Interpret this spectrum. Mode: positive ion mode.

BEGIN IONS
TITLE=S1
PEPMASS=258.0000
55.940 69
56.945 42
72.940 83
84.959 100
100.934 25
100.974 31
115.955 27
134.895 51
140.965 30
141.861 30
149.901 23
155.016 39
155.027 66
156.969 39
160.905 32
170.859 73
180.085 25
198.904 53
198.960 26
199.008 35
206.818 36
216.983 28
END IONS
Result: Unknown. tR 2444 s.

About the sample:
Source given for the study: vinegar
MS platform: Agilent 5977B,  TripleTOF5600
Material: commercial vinegar
Title: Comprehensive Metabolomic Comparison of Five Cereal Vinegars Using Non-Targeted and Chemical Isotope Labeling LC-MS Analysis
